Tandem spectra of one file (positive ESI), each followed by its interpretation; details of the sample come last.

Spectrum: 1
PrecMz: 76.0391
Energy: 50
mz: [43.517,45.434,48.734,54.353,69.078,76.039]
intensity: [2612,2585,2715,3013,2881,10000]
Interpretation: Best ion formula, uncertain: C2H6NO2+. This scan alone may not settle the call. Some main peaks are unassigned, so the spectrum may be mixed. Retention 0.9 min.

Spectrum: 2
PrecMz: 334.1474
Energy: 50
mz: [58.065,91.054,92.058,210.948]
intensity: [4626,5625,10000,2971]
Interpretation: Best ion formula, uncertain: C17H21N2O5+. What was isolated is the M+1 isotope of that ion. Retention 0.9 min.

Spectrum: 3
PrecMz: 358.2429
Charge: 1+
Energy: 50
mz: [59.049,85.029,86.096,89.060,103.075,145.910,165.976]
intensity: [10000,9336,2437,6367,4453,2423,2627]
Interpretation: Best ion formula, uncertain: C15H36NO8+. Likely class: Organooxygen compounds. Retention 0.9 min.
Peaks: 103.075: C5H11O2+; 89.060: C4H9O2+; 85.029: C4H5O2+; 59.049: C3H7O+

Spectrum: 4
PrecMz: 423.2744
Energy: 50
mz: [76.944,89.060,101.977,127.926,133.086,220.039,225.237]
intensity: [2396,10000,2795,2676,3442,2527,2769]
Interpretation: Fragments with one fitting formula: 133.086 C6H13O3+, 89.060 C4H9O2+. Often a marker: 133.086 (polyethylene glycol unit), 89.060 (polyethylene glycol unit); isomers are possible. Retention 0.9 min.

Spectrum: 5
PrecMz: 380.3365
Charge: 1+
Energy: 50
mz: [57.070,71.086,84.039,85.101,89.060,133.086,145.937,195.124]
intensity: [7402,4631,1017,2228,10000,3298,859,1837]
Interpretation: [M+NH4]+ of C20H42O5; probably 3,6,9,12-Tetraoxatetracosan-1-ol, CCCCCCCCCCCCOCCOCCOCCOCCO or a near isomer. Retention 0.9 min.
Peaks: 85.101: C6H13+; 71.086: C5H11+; 57.070: C4H9+
Structure candidates for C20H42O5 [M+NH4]+, most likely first: 3,6,9,12-Tetraoxatetracosan-1-ol, CCCCCCCCCCCCOCCOCCOCCOCCO: 0.80; 2-[2-[2-[2-(5-methylundecoxy)ethoxy]ethoxy]ethoxy]ethanol, CCCCCCC(C)CCCCOCCOCCOCCOCCO: 0.05; something else: 0.15

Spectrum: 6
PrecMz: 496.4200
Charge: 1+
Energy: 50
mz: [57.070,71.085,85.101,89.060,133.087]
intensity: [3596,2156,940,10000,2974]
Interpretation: Tentatively 3,6,9,12,15,18-Hexaoxadotriacontan-1-ol, CCCCCCCCCCCCCCOCCOCCOCCOCCOCCOCCO or a related isomer (C26H54O7, [M+NH4]+). Likely class: Organooxygen compounds. Retention 0.9 min.
Peaks: 85.101: C6H13+; 71.085: C5H11+; 57.070: C4H9+
Structure candidates for C26H54O7 [M+NH4]+, most likely first: 3,6,9,12,15,18-Hexaoxadotriacontan-1-ol, CCCCCCCCCCCCCCOCCOCCOCCOCCOCCOCCO: 0.58; something else: 0.42

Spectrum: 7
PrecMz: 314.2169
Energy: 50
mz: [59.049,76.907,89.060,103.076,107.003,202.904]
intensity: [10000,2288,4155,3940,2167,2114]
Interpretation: Tentatively hexaethylene glycol monomethyl ether, COCCOCCOCCOCCOCCOCCO (C13H28O7, [M+NH4]+). Likely class: Organooxygen compounds. Retention 0.9 min.
Peaks: 103.076: C5H11O2+; 89.060: C4H9O2+; 59.049: C3H7O+
Structure candidates for C13H28O7 [M+NH4]+, most likely first: hexaethylene glycol monomethyl ether, COCCOCCOCCOCCOCCOCCO: 0.70; something else: 0.30

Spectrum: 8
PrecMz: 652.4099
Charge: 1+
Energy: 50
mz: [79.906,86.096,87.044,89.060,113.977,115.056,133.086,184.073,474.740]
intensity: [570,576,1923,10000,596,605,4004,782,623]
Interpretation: Likely HO-PEG14-OH, OCCOCCOCCOCCOCCOCCOCCOCCOCCOCCOCCOCCOCCOCCO (C28H58O15, [M+NH4]+). Retention 0.9 min.
Peaks: 133.086: C6H13O3+ (piece *CCOCCOCCO); 89.060: C4H9O2+ (piece *CCOCCO); 87.044: C4H7O2+
Structure candidates for C28H58O15 [M+NH4]+, most likely first: HO-PEG14-OH, OCCOCCOCCOCCOCCOCCOCCOCCOCCOCCOCCOCCOCCOCCO: 0.83; something else: 0.17

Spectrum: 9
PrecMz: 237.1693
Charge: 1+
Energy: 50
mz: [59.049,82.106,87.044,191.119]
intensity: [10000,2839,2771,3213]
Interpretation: Best ion formula, uncertain: C11H25O5+. Retention 0.9 min.
Peaks: 87.044: C4H7O2+ loss of C7H18O3; 59.049: C3H7O+ loss of C8H18O4

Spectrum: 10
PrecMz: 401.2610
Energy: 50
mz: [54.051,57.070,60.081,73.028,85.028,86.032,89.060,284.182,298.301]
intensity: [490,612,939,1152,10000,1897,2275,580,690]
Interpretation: Fragments with one fitting formula: 89.060 C4H9O2+, 85.028 C4H5O2+, 73.028 C3H5O2+, 60.081 C3H10N+, 57.070 C4H9+. Often a marker: 89.060 (polyethylene glycol unit), 85.028 (the acylcarnitine marker); isomers are possible. The spectrum may be mixed. Retention 0.9 min.

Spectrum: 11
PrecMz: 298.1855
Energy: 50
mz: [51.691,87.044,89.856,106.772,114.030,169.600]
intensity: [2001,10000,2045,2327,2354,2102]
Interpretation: Ion formula C12H28NO7+; adduct and structure open. This scan alone may not settle the call. Retention 0.9 min.

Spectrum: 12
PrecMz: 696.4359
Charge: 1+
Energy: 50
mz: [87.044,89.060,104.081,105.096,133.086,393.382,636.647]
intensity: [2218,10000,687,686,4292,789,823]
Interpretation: Likely HO-PEG15-OH, OCCOCCOCCOCCOCCOCCOCCOCCOCCOCCOCCOCCOCCOCCOCCO (C30H62O16, [M+NH4]+). Retention 0.9 min.
Peaks: 133.086: C6H13O3+ (piece *CCOCCOCCO); 89.060: C4H9O2+ (piece *CCOCCO); 87.044: C4H7O2+
Structure candidates for C30H62O16 [M+NH4]+, most likely first: HO-PEG15-OH, OCCOCCOCCOCCOCCOCCOCCOCCOCCOCCOCCOCCOCCOCCOCCO: 0.87; something else: 0.13

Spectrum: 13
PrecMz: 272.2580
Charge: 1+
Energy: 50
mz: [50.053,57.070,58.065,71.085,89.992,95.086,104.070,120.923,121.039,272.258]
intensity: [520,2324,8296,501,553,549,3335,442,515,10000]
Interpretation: [M+H]+ of C16H33NO2; probably 2-(Dodecyldimethylammonio)acetate, CCCCCCCCCCCC[N+](C)(C)CC(=O)[O-] or a near isomer. Likely class: Carboxylic acids and derivatives. Retention 0.9 min.
Peaks: 272.258: C16H34NO2+ (precursor); 104.070: C4H10NO2+ loss of C12H24; 95.086: C7H11+ loss of C9H23NO2; 71.085: C5H11+; 58.065: C3H8N+; 57.070: C4H9+
Structure candidates for C16H33NO2 [M+H]+, most likely first: 2-(Dodecyldimethylammonio)acetate, CCCCCCCCCCCC[N+](C)(C)CC(=O)[O-]: 0.81; something else: 0.19

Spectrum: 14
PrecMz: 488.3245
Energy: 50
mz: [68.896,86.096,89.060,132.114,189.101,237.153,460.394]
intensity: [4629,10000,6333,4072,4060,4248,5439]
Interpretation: Ion formula C22H50NO8S+; adduct and structure open. This scan alone may not settle the call. Retention 1.0 min.
Peaks: 89.060: C4H9O2+

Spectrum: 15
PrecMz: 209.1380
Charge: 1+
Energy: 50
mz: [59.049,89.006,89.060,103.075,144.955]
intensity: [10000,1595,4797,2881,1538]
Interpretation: Likely COCCOCCOCCOCCO (C9H20O5, [M+H]+). Likely class: Organooxygen compounds. Retention 1.0 min.
Peaks: 103.075: C5H11O2+ (piece *CCOCCOC); 89.060: C4H9O2+ loss of C5H12O3; 59.049: C3H7O+ loss of C6H14O4
Structure candidates for C9H20O5 [M+H]+, most likely first: COCCOCCOCCOCCO: 0.79; something else: 0.21

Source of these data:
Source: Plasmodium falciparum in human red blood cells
MS platform: Thermo Orbitrap Exploris 240
Run details: strain: PfD7-GFP; material: red blood cells; time: 8 h; treatment: vehicle (DMSO); health: infected; chromatography: HILIC; Atlantis Premier BEH Z-HILIC (100 x 2.1mm, 1.7um)
Dataset: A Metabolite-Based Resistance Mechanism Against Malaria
